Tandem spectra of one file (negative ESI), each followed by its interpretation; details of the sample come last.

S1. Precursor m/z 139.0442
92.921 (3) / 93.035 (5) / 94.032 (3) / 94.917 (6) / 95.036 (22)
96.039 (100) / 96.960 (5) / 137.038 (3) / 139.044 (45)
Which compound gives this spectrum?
Precursor loses HNCO to 96.039. Observed at 2.6 min. Collision energy 40.

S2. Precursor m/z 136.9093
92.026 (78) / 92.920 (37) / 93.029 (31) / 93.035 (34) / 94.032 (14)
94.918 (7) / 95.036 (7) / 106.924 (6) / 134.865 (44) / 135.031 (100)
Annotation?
Precursor loses CO2 to 92.920. The spectrum may be mixed. Observed at 2.6 min. Collision energy 40.

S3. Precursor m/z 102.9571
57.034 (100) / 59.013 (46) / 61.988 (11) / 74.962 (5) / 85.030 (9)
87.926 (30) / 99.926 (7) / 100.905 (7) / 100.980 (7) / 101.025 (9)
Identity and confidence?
Not annotated. The spectrum may be mixed. Observed at 2.6 min. Collision energy 40.

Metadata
Species: Caenorhabditis elegans
Preparation in this study: Pooled samples resuspended in 120 uL water; HSS T3 UPLC, water/acetonitrile with 0.1% formic acid gradient; Q Exactive Orbitrap, positive and negative, 70-1000 m/z, data-dependent MS/MS.
Fraction: 4-4.5 min
Treatment: heat shock
Method: negative mode
Run details: fractionation: fraction 4-4.5 min
Study: Heatshock response of C. elegans using IROA (II)
Repository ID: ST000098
